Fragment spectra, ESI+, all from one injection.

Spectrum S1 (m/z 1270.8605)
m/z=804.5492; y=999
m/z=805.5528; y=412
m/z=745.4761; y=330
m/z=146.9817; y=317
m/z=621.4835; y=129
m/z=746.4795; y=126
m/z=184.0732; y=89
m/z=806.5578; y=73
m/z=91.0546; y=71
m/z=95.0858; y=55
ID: By mass alone: 95.0858 C7H11+, 91.0546 C7H7+. No confident formula. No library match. Retention time: 232 s.

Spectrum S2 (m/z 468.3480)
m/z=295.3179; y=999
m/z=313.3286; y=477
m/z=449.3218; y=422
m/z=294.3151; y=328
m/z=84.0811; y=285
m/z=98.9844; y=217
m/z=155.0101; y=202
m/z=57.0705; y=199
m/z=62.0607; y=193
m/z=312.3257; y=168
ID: The ion is C23H51NO6P+. Possibly formed in the source. Retention time: 188 s.

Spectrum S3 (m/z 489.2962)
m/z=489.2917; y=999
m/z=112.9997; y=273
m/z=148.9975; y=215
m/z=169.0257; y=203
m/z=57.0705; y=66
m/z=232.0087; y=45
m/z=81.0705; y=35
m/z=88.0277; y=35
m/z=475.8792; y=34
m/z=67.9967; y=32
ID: Tentative formulas, best first: C23H47NaO7P+ (71% of fragment height). Top candidate: [M+Na]+ of C23H47O7P. Assuming C23H47NaO7P+: fragment formulas: 148.9975 C2H7NaO4P+, 81.0705 C6H9+, 57.0705 C4H9+. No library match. Retention time: 294 s.

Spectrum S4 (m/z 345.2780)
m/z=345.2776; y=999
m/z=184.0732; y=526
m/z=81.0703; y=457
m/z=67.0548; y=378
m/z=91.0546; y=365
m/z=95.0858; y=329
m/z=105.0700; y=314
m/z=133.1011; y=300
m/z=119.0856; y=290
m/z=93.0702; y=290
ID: By mass alone: 133.1011 C10H13+, 119.0856 C9H11+, 105.0700 C8H9+, 95.0858 C7H11+, 93.0702 C7H9+, 91.0546 C7H7+, 81.0703 C6H9+, 67.0548 C5H7+. No confident formula. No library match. Retention time: 213 s.

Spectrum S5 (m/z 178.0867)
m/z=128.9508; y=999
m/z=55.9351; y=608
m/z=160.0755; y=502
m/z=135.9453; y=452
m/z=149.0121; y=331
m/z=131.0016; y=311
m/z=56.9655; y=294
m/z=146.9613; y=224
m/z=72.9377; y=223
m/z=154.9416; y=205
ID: Best ion formula, uncertain: C10H12NO2+. This spectrum alone may not be enough to confirm it. Some main peaks are unassigned, so the spectrum may be mixed. Retention time: 414 s.

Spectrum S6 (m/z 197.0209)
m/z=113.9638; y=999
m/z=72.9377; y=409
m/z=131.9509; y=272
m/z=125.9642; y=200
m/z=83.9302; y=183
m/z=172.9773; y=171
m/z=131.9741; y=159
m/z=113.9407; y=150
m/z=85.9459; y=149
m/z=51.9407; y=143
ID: Likely inorganic or metal-containing ion. Estimated probability 0.80. Retention time: 379 s.

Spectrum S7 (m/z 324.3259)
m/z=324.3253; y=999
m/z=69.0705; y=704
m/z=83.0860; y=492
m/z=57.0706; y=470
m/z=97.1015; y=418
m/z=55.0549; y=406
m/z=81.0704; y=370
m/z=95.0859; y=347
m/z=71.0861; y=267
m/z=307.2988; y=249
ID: Likely the lipid FA 21:1 amide (C21H41NO, [M+H]+). Estimated probability 0.75. Retention time: 210 s.
Peak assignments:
324.3253: C21H42NO+ (precursor)
307.2988: C21H39O+ (loss of NH3)
97.1015: C7H13+
95.0859: C7H11+
83.0860: C6H11+
81.0704: C6H9+
71.0861: C5H11+
69.0705: C5H9+
57.0706: C4H9+
55.0549: C4H7+

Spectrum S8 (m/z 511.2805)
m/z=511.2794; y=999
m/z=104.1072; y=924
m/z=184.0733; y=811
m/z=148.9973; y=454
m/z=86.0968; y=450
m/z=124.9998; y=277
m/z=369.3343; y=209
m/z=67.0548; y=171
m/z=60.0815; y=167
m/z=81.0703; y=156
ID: By mass alone: 104.1072 C5H14NO+, 86.0968 C5H12N+, 81.0703 C6H9+, 67.0548 C5H7+, 60.0815 C3H10N+. No confident formula. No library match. Retention time: 204 s.

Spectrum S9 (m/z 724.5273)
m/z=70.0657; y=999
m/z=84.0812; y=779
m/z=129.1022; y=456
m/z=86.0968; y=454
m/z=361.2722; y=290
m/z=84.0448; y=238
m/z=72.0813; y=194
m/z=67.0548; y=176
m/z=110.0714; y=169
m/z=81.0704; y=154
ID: Best ion formula, uncertain: C41H75NO7P+. Estimated probability 0.80. Retention time: 361 s.
Peak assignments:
86.0968: C5H12N+
84.0812: C5H10N+
84.0448: C4H6NO+
81.0704: C6H9+
72.0813: C4H10N+
70.0657: C4H8N+
67.0548: C5H7+

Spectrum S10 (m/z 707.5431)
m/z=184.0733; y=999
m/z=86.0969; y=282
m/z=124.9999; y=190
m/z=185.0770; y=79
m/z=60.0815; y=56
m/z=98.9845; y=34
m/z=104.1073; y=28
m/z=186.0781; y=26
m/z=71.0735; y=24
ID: Likely the lipid PC 30:0 (C38H76NO8P, [M+H]+). The selected precursor is its M+1 isotope peak. Estimated probability 0.86. Retention time: 265 s.

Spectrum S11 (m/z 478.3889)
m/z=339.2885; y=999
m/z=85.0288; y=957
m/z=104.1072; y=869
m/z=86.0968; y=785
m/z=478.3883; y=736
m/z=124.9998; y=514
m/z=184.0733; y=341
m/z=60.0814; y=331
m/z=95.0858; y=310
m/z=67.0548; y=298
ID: Tentative formulas, best first: C29H52NO4+ (87% of fragment height). Assuming C29H52NO4+: fragment formulas: 339.2885 C21H39O3+, 104.1072 C5H14NO+, 95.0858 C7H11+, 86.0968 C5H12N+, 85.0288 C4H5O2+, 67.0548 C5H7+, 60.0814 C3H10N+. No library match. Retention time: 186 s.

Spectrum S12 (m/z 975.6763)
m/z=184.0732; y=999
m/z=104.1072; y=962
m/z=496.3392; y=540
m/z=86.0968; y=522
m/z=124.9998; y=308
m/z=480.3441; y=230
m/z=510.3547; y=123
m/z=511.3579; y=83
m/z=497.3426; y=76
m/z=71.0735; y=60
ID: By mass alone: 104.1072 C5H14NO+, 86.0968 C5H12N+. No confident formula. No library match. Retention time: 180 s.

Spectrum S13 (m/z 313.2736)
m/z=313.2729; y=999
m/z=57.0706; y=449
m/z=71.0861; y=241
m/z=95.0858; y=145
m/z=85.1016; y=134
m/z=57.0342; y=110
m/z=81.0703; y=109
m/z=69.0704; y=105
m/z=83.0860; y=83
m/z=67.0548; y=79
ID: A weak lead: MG 16:0, C19H38O4, [M+H-H2O]+. Estimated probability 0.56. Retention time: 216 s.
Peak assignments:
313.2729: C19H37O3+ (precursor)
95.0858: C7H11+
85.1016: C6H13+
83.0860: C6H11+
81.0703: C6H9+
71.0861: C5H11+
69.0704: C5H9+
67.0548: C5H7+
57.0706: C4H9+
57.0342: C3H5O+

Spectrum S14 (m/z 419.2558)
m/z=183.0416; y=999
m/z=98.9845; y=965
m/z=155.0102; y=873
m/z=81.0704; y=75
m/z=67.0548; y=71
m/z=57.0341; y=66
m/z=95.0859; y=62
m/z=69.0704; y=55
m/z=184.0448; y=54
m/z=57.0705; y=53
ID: Best ion formula, uncertain: C21H40O6P+. Another ion of the same compound would help confirm this. Estimated probability 0.81. Retention time: 196 s.
Peak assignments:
183.0416: C5H12O5P+
155.0102: C3H8O5P+
98.9845: H4O4P+
95.0859: C7H11+
81.0704: C6H9+
69.0704: C5H9+
67.0548: C5H7+
57.0705: C4H9+
57.0341: C3H5O+

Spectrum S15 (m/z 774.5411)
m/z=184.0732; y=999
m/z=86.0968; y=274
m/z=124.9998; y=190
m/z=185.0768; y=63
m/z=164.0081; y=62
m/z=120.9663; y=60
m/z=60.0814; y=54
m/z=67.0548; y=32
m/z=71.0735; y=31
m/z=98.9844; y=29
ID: Best ion formula, uncertain: C45H77NO7P+. This scan alone may not settle the call. Estimated probability 0.80. Retention time: 325 s.
Peak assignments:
184.0732: C5H15NO4P+
124.9998: C2H6O4P+
86.0968: C5H12N+
60.0814: C3H10N+

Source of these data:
Source: Mus musculus
Instrument: Q Exactive Plus
Health: uninfected
Intestine segment position: C
Material: large intestine tissue
Time: 10 days of treatment
Treatment: none (uninfected)
Study: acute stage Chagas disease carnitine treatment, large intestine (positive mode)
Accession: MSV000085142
